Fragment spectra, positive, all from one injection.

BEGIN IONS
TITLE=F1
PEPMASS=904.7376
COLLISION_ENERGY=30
95.0853 34 C7H11+
97.1012 11 C7H13+
107.0855 9 C8H11+
109.1010 29 C8H13+
111.1171 9 C8H15+
121.1010 17 C9H13+
123.1169 12 C9H15+
135.1162 17 C10H15+
137.1331 8 C10H17+
149.1329 11 C11H17+
151.1483 6 C11H19+
245.2268 8 C18H29+
251.2385 7
263.2369 11 C18H31O+
265.2525 11 C18H33O+
339.2884 15 C21H39O3+
573.4899 9
587.5046 80 C41H65NO+•
589.5191 95 C38H69O4+
601.5185 100 C39H69O4+
603.5309 11
869.7634 11
END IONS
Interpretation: Ion formula probably C58H98NO6+. This scan alone may not settle the call. The spectrum may be mixed. It comes off at 1176 s.

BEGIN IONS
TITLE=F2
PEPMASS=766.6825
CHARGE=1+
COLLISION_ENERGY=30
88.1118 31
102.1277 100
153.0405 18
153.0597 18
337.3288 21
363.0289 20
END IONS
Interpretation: Ion formula probably C47H90NO6+. Class: Glycerolipids. The selected precursor is its M+2 isotope peak. It comes off at 1177 s.

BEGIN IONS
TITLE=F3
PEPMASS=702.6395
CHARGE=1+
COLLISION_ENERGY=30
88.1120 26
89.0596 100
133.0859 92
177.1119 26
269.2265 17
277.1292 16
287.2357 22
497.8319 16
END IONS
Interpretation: Fragments with one fitting formula: 133.0859 C6H13O3+, 89.0596 C4H9O2+, 88.1120 C5H14N+. Formula: undetermined. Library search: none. It comes off at 1176 s.

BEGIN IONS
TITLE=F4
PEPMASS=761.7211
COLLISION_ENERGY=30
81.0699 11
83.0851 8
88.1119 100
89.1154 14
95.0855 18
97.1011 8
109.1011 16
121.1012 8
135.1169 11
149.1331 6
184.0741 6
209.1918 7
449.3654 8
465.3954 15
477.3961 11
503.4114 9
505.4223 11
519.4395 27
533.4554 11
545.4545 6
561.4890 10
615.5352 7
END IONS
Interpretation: Fragments with one fitting formula: 135.1169 C10H15+, 121.1012 C9H13+, 109.1011 C8H13+, 97.1011 C7H13+, 95.0855 C7H11+, 88.1119 C5H14N+, 83.0851 C6H11+, 81.0699 C6H9+. Formula: undetermined. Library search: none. It comes off at 1178 s.

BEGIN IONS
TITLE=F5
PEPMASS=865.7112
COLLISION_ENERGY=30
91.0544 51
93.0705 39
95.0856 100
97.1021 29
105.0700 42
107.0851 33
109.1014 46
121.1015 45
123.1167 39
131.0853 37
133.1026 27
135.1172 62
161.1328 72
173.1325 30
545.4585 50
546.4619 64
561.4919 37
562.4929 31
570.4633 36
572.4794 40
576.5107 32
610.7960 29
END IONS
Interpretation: Composition C55H94NO6+; not identified further. The selected precursor is its M+1 isotope peak. The spectrum may be mixed. It comes off at 1176 s.

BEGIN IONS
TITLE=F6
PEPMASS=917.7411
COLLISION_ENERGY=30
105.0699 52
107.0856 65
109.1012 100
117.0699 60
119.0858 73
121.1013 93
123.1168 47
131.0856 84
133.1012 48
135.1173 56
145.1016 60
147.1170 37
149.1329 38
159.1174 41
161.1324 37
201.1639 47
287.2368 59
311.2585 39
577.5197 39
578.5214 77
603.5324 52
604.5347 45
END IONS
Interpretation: Ion formula probably C59H98NO6+. The selected precursor is its M+1 isotope peak. It comes off at 1176 s.

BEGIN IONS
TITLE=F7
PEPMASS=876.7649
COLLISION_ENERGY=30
93.0698 48 C7H9+
95.0853 76 C7H11+
105.0697 54 C8H9+
107.0853 40 C8H11+
109.1010 49 C8H13+
117.0697 39 C9H9+
119.0853 74 C9H11+
121.1010 57 C9H13+
123.1168 25 C9H15+
131.0852 56 C10H11+
133.1009 50 C10H13+
135.1168 38 C10H15+
145.1010 45 C11H13+
147.1166 29 C11H15+
159.1168 47 C12H15+
161.1323 52 C12H17+
173.1323 31 C13H17+
201.1635 54 C15H21+
299.2577 57 C18H35O3+
557.4565 100
563.5028 48 C36H67O4+
583.4730 40
END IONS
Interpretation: Composition C54H102NO7+; not identified further. This scan alone may not settle the call. The spectrum may be mixed. It comes off at 1175 s.

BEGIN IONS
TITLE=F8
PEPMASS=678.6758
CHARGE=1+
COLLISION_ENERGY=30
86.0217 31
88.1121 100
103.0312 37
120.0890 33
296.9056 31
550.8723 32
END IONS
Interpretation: Ion formula probably C44H88NO3+. This scan alone may not settle the call. Much of the strong signal is not assigned to this ion. It comes off at 1177 s.

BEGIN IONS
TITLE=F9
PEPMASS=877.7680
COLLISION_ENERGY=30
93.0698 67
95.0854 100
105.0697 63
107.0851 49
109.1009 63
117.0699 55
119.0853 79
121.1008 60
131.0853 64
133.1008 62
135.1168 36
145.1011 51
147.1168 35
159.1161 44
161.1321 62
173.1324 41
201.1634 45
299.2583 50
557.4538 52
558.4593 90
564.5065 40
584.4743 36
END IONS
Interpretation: Ion formula probably C54H102NO7+. The spectrum may be mixed. It comes off at 1176 s.

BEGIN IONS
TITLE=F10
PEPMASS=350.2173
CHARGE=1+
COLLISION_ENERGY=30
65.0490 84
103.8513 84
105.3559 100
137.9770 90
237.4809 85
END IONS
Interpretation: Ion formula probably C16H32NO7+. This ion alone may not settle the call. Much of the strong signal is not assigned to this ion. It comes off at 1175 s.

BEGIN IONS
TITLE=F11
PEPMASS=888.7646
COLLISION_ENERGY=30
93.0697 36 C7H9+
95.0854 63 C7H11+
105.0697 39 C8H9+
107.0853 28 C8H11+
109.1009 38 C8H13+
117.0697 51 C9H9+
119.0853 59 C9H11+
121.1009 34 C9H13+
129.0696 24 C10H9+
131.0853 76 C10H11+
133.1010 41 C10H13+
135.1168 24 C10H15+
145.1010 48 C11H13+
147.1167 24 C11H15+
159.1167 41 C12H15+
161.1325 21 C12H17+
173.1321 28 C13H17+
201.1637 78 C15H21+
267.2101 25 C20H27+
285.2447 91 C20H31N+•
569.4565 100
575.5016 24 C37H67O4+
END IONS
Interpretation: Ion formula probably C55H102NO7+. The spectrum may be mixed. It comes off at 1176 s.

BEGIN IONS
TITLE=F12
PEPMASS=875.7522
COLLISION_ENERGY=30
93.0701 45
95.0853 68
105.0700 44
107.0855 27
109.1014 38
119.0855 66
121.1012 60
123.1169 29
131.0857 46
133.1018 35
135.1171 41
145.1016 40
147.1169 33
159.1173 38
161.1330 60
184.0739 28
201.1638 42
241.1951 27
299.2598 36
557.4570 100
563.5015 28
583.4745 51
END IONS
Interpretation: Fragments with one fitting formula: 147.1169 C11H15+, 135.1171 C10H15+, 131.0857 C10H11+, 123.1169 C9H15+, 121.1012 C9H13+, 119.0855 C9H11+, 109.1014 C8H13+, 107.0855 C8H11+, 105.0700 C8H9+, 95.0853 C7H11+, 93.0701 C7H9+. Formula: undetermined. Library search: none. It comes off at 1176 s.

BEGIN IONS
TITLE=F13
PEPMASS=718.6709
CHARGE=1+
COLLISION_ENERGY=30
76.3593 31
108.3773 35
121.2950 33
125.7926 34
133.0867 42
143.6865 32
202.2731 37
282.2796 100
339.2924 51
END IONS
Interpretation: Ion formula probably C44H89NNaO4+. This ion alone may not settle the call. Much of the strong signal is not assigned to this ion. It comes off at 1177 s.

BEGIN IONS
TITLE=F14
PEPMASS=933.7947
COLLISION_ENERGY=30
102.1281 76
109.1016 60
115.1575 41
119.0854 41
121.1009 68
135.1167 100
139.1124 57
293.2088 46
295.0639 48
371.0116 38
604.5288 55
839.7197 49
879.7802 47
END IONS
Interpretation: Composition C57H106NO8+; not identified further. The selected precursor is its M+1 isotope peak. The spectrum may be mixed. It comes off at 1178 s.

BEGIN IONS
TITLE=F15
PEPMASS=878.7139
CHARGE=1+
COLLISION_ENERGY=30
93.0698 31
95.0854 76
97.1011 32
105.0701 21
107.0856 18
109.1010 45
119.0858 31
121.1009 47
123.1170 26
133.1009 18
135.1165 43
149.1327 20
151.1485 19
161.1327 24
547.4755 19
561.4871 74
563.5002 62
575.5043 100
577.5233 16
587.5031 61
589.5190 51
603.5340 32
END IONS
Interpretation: Ion formula probably C56H94NO6+. The selected precursor is its M+2 isotope peak. The spectrum may be mixed. It comes off at 1177 s.

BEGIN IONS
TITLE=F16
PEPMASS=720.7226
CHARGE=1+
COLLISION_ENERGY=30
88.1119 100 C5H14N+
217.8803 3
319.4833 3
454.7949 3
END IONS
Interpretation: Ion formula probably C47H94NO3+. It comes off at 1177 s.

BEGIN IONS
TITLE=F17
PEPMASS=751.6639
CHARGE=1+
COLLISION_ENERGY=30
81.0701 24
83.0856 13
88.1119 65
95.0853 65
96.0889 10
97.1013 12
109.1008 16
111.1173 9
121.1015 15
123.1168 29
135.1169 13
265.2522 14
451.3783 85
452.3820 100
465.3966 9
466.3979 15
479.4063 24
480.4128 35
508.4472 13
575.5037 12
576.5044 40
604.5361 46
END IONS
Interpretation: Composition C46H88NO6+; not identified further. Class: Glycerolipids. The selected precursor is its M+1 isotope peak. It comes off at 1177 s.

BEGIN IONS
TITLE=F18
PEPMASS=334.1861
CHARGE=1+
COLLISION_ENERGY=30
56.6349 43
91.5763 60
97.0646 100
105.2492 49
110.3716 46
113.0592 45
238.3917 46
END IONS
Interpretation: Composition C15H28NO7+; not identified further. This scan alone may not settle the call. Much of the strong signal is not assigned to this ion. It comes off at 1176 s.

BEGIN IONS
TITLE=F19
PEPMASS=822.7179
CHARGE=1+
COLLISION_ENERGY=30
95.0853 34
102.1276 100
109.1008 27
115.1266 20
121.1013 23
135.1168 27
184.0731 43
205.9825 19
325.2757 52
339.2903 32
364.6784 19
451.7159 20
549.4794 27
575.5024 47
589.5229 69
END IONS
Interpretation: Fragments with one fitting formula: 135.1168 C10H15+, 121.1013 C9H13+, 109.1008 C8H13+, 102.1276 C6H16N+, 95.0853 C7H11+. Formula: undetermined. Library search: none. It comes off at 1175 s.

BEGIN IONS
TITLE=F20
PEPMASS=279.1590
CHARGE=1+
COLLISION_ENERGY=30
71.0605 8
78.8279 6
120.6737 7
132.6895 6
149.0232 100 C8H5O3+
204.4744 8
END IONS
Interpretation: Composition C16H23O4+; not identified further. This scan alone may not settle the call. It comes off at 1178 s.
Possible structures for C16H22O4 [M+H]+ (probability): Dibutyl phthalate, CCCCOC(=O)c1ccccc1C(=O)OCCCC, p=0.23 | Diisobutyl phthalate, CC(C)COC(=O)c1ccccc1C(=O)OCC(C)C, p=0.05 | Octyl hydrogen phthalate, CCCCCCCCOC(=O)c1ccccc1C(=O)O, p=0.05 | something else, p=0.67

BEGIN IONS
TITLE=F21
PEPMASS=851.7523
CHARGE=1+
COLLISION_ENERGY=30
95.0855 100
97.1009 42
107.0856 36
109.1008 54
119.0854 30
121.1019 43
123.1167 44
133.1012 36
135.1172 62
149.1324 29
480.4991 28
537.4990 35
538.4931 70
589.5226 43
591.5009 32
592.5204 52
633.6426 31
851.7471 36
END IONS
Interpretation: Ion formula probably C52H100NO7+. It comes off at 1175 s.

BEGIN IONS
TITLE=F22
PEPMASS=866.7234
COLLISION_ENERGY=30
95.0857 57 C7H11+
97.1009 47 C7H13+
109.1010 31 C8H13+
153.0746 24 C5H13O5+
217.9814 24
547.4650 34
549.4844 39
551.5036 100 C35H67O4+
561.4905 67 C39H63NO+•
563.4985 58
589.5178 59 C38H69O4+
END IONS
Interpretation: Ion formula probably C55H96NO6+. The spectrum may be mixed. It comes off at 1176 s.

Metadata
Organism: Caenorhabditis elegans
Mass spectrometer: Thermo Orbitrap ID-X Tribrid
Genotype: wild type
Method: positive mode lipidomics, C18
Material: whole worms (day 1 adults)
Medium: NGM plates with OP50, 51 mM NaCl
Time: day 1 adult
This injection: sample source: C.Elegans tissue
Study: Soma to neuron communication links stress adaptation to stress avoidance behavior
